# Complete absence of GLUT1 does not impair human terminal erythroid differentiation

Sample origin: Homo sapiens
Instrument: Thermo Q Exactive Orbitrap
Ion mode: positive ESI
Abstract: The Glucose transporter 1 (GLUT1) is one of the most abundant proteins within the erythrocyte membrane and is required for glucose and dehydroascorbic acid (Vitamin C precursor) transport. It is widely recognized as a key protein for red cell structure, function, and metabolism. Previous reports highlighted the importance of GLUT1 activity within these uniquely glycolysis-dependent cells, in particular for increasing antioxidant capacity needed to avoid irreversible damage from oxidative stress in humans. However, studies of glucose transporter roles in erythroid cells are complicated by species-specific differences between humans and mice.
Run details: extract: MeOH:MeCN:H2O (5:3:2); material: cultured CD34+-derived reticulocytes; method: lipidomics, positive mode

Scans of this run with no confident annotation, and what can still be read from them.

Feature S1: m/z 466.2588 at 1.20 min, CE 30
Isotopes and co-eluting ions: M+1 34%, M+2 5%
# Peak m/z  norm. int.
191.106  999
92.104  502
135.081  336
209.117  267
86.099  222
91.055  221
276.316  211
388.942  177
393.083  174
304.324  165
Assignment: Best ion formula, uncertain: C28H36NO5+. This scan alone may not settle the call.

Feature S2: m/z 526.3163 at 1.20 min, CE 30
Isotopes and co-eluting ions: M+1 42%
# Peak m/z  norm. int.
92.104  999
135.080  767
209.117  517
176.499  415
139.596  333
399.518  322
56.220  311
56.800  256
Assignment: Best ion formula, uncertain: C31H44NO6+. This scan alone may not settle the call. Some main peaks are unassigned, so the spectrum may be mixed.

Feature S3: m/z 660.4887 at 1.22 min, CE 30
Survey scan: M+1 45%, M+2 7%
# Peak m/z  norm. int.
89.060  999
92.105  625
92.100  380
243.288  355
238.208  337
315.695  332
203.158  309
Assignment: Composition C32H70NO12+; not identified further. This scan alone may not settle the call. Some main peaks are unassigned, so the spectrum may be mixed.

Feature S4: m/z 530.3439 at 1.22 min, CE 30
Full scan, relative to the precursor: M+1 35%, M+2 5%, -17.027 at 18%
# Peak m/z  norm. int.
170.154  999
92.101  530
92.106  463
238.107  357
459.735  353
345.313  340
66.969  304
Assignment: Best ion formula, uncertain: C26H53KNO7+. Another ion of the same compound would help confirm this.

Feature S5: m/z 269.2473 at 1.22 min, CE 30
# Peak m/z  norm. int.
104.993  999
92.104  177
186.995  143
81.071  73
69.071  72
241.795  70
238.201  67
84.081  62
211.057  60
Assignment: Not annotated. The spectrum may be mixed.

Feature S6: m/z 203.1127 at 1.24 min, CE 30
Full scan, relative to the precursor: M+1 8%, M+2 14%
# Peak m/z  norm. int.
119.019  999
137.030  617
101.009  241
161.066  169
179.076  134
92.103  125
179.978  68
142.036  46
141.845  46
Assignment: Likely magnesium adduct ion: MgC8H19O4+.

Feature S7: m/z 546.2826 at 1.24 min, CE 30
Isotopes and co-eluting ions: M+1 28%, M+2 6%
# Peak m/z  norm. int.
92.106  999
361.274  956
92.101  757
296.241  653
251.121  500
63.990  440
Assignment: Best ion formula, uncertain: C26H45NO9P+. Some main peaks are unassigned, so the spectrum may be mixed.

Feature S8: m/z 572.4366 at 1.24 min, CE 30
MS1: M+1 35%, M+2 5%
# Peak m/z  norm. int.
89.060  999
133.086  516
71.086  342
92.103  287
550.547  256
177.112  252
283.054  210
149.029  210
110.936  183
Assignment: Best ion formula, uncertain: C28H62NO10+.
Peak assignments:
133.086 C6H13O3+
89.060 C4H9O2+
71.086 C5H11+
Ranked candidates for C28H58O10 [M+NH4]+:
CCCCCCCCCCOCCOCCOCCOCCOCCOCCOCCOCCOCCO: 42%
something else: 58%

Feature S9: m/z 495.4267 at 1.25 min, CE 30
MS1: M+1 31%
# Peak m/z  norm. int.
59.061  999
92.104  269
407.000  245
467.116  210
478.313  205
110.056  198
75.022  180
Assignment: Candidate ion formulas, none certain: C28H55N4O3+ (38% of fragment height).

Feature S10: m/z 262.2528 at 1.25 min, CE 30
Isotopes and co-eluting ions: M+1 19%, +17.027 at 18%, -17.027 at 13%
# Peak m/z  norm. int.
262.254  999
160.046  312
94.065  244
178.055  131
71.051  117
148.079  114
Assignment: Composition C18H32N+; not identified further. This scan alone may not settle the call.

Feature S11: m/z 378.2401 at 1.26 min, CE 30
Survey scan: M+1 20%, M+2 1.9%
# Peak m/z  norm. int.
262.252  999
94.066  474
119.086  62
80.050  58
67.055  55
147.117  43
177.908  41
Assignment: Composition C18H37NO5P+; not identified further.

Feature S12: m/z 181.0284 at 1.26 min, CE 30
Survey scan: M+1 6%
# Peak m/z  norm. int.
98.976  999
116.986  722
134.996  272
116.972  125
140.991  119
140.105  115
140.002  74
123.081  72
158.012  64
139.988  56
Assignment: Likely inorganic or metal-containing ion.

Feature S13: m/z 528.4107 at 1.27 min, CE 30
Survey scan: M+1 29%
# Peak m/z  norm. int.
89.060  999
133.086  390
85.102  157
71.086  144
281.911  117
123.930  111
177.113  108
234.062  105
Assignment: [M+NH4]+ of C26H54O9; a weak lead is CCCCCCCCCCOCCOCCOCCOCCOCCOCCOCCOCCO or something close to it. Class: Organooxygen compounds.
Peak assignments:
177.113 C8H17O4+
133.086 C6H13O3+
89.060 C4H9O2+
85.102 C6H13+
71.086 C5H11+
Ranked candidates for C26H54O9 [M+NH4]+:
CCCCCCCCCCOCCOCCOCCOCCOCCOCCOCCOCCO: 68%
something else: 32%

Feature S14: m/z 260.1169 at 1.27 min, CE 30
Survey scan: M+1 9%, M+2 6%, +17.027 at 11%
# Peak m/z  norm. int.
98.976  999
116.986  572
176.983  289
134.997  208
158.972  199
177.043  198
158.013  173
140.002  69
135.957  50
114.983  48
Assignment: Likely calcium adduct ion: CaC10H22NO4+.

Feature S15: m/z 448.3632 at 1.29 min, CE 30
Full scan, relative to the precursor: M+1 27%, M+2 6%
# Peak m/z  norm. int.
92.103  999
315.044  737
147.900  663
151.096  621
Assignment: Composition C24H50NO6+; not identified further. This scan alone may not settle the call. Some main peaks are unassigned, so the spectrum may be mixed.

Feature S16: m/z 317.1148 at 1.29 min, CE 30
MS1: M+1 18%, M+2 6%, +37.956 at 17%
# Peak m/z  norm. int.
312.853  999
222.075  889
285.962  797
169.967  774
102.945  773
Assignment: Composition C16H22KO4+; not identified further. Another ion of the same compound would help confirm this. Some main peaks are unassigned, so the spectrum may be mixed.

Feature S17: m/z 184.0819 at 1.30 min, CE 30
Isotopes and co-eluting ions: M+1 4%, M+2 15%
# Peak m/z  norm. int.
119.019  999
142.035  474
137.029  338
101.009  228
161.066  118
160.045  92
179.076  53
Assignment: Likely magnesium adduct ion: MgC7H14NO3+.

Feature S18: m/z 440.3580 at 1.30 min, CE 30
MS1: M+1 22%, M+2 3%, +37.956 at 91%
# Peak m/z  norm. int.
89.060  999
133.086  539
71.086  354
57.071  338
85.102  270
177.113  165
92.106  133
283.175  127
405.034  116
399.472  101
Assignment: [M+NH4]+ of C22H46O7; a weak lead is CCCCCCCCCCOCCOCCOCCOCCOCCOCCO or something close to it.
Peak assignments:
177.113 C8H17O4+
133.086 C6H13O3+
89.060 C4H9O2+
85.102 C6H13+
71.086 C5H11+
57.071 C4H9+
Ranked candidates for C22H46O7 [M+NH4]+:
CCCCCCCCCCOCCOCCOCCOCCOCCOCCO: 61%
CC(C)CCCCCCCOCCOCCOCCOCCOCCOCCO: 6%
something else: 33%

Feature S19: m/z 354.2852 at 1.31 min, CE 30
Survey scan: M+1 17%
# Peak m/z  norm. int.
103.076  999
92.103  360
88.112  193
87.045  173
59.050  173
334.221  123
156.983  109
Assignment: Best ion formula, uncertain: C17H40NO6+. Class: Organooxygen compounds. This scan alone may not settle the call.
Peak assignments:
103.076 C5H11O2+
87.045 C4H7O2+
59.050 C3H7O+
Ranked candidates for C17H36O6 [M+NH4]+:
CCCCCCOCCOCCOCCOCCOCCOC: 14%
something else: 86%

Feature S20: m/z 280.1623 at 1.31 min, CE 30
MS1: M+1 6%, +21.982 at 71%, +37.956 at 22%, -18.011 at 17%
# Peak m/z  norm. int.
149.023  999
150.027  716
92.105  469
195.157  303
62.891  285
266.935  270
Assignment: Composition C16H23O4+; not identified further. What was isolated is the M+1 isotope of that ion.

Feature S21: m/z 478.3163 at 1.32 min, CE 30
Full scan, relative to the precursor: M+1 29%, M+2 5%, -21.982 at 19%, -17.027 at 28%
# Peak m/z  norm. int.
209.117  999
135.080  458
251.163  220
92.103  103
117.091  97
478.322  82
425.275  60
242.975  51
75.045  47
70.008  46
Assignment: [M+NH4]+ of C27H40O6; best candidate, uncertain: CC(C)OCC(O)COc1ccc(C(C)(C)c2ccc(OCC(O)COC(C)C)cc2)cc1.
Peak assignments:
478.322 C27H44NO6+ precursor
209.117 C12H17O3+
135.080 C9H11O+
117.091 C6H13O2+
75.045 C3H7O2+
Ranked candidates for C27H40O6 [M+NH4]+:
CC(C)OCC(O)COc1ccc(C(C)(C)c2ccc(OCC(O)COC(C)C)cc2)cc1: 60%
something else: 40%

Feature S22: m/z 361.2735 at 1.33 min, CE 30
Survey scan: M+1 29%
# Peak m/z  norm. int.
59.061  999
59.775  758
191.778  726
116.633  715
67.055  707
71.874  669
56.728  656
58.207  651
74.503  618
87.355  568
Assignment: Best ion formula, uncertain: C23H37O3+. Some main peaks are unassigned, so the spectrum may be mixed.

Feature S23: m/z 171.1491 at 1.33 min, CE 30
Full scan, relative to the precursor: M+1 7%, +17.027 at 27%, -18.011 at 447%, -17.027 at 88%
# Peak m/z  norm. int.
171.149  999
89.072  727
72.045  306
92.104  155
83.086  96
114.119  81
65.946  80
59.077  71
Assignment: C9H19N2O+; most likely C9H18N2O as [M+H]+. No structure assigned.
Peak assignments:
171.149 C9H19N2O+ precursor
89.072 C3H9N2O+
83.086 C6H11+
72.045 C3H6NO+
Ranked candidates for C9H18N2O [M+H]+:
3-Cyclohexyl-1,1-dimethylurea, CN(C)C(=O)NC1CCCCC1: 13%
something else: 87%

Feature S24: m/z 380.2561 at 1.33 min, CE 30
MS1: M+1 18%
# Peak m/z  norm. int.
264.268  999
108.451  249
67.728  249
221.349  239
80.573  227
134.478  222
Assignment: Composition C18H39NO5P+; not identified further. This scan alone may not settle the call. Some main peaks are unassigned, so the spectrum may be mixed.

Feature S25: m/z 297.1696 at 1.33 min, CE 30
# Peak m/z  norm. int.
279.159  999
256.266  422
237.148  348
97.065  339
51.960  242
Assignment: Best ion formula, uncertain: C16H25O5+. The spectrum may be mixed.
Peak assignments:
279.159 C16H23O4+
237.148 C14H21O3+
97.065 C6H9O+
Ranked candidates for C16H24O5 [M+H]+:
2-(2-carboxyethyl)-5-heptyl-4-methylfuran-3-carboxylic acid, CCCCCCCc1oc(CCC(=O)O)c(C(=O)O)c1C: 13%
3,4-dimethyl-5-carboxybutyl-2-furanpentanoic acid, Cc1c(CCCCC(=O)O)oc(CCCCC(=O)O)c1C: 3%
something else: 84%

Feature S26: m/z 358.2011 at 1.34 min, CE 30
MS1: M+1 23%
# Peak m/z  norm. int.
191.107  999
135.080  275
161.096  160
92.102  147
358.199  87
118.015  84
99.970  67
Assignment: Likely Bisphenol A diglycidyl ether, CC(C)(c1ccc(OCC2CO2)cc1)c1ccc(OCC2CO2)cc1 (C21H24O4, [M+NH4]+). Class: Benzene and substituted derivatives.
Peak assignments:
358.199 C21H28NO4+ precursor
191.107 C12H15O2+ (piece *C(C)(C)c1ccc(OCC2CO2)cc1)
161.096 C11H13O+
135.080 C9H11O+
Ranked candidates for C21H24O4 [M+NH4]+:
Bisphenol A diglycidyl ether, CC(C)(c1ccc(OCC2CO2)cc1)c1ccc(OCC2CO2)cc1: 88%
something else: 12%

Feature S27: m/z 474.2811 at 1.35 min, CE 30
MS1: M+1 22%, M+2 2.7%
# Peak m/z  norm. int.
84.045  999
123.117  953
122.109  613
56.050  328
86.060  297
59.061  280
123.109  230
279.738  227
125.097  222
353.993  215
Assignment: Candidate ion formulas, none certain: C22H40N3O8+ (68% of fragment height).

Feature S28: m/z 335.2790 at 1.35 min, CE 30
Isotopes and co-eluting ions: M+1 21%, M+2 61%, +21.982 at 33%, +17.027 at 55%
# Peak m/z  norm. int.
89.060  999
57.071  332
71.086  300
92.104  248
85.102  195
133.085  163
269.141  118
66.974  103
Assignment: [M+H]+ of C18H38O5; a weak lead is 2-[2-[2-(2-decoxyethoxy)ethoxy]ethoxy]ethanol, CCCCCCCCCCOCCOCCOCCOCCO or something close to it. Class: Organooxygen compounds.
Peak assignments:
85.102 C6H13+
71.086 C5H11+
57.071 C4H9+
Ranked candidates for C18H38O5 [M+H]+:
2-[2-[2-(2-decoxyethoxy)ethoxy]ethoxy]ethanol, CCCCCCCCCCOCCOCCOCCOCCO: 67%
something else: 33%

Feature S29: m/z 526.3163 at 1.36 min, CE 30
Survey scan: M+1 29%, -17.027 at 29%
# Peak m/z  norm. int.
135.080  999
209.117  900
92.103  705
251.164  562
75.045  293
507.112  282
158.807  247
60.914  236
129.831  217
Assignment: C31H44NO6+; most likely C31H40O6 as [M+NH4]+. No structure assigned. Class: Benzene and substituted derivatives.
Peak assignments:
251.164 C15H23O3+
209.117 C12H17O3+
135.080 C9H11O+
75.045 C3H7O2+
Ranked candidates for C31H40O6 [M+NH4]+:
CC(C)OCC(O)COc1ccc(C(C)(C)c2ccc(OCC(O)COCc3ccccc3)cc2)cc1 (in silico): 21%
something else: 79%

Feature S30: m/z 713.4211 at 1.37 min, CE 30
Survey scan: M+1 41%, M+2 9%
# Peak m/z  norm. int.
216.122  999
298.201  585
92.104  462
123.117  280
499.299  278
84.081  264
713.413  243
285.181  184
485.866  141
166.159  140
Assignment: Not annotated.

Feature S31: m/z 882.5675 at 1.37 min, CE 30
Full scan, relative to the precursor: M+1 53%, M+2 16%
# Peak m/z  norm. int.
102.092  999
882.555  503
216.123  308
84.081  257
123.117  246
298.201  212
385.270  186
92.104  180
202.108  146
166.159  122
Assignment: No annotation.

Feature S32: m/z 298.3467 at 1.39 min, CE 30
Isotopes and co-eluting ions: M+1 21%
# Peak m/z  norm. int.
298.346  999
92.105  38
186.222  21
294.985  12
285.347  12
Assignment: Composition C20H44N+; not identified further.

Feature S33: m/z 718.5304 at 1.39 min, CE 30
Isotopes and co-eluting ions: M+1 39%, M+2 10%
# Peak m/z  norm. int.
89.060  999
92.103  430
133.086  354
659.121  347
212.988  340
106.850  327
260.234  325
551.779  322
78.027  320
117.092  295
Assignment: [M+NH4]+ of C35H72O13; a weak lead is CCCCCCCCCCCOCCOCCOCCOCCOCCOCCOCCOCCOCCOCCOCCOCCO or something close to it.
Peak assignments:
212.988 C4H5O10+
133.086 C6H13O3+
117.092 C6H13O2+
89.060 C4H9O2+
Ranked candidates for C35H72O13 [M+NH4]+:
CCCCCCCCCCCOCCOCCOCCOCCOCCOCCOCCOCCOCCOCCOCCOCCO: 10%
something else: 90%

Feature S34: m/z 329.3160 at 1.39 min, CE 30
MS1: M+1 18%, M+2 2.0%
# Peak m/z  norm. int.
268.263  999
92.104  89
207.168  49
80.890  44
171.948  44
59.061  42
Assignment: Best ion formula, uncertain: C19H41N2O2+.
Peak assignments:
268.263 C17H34NO+
59.061 C2H7N2+
Ranked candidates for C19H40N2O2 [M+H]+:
N,N-dimethyl-3-(tetradecanoylamino)propan-1-amine oxide, CCCCCCCCCCCCCC(=O)NCCC[N+](C)(C)[O-]: 13%
something else: 87%
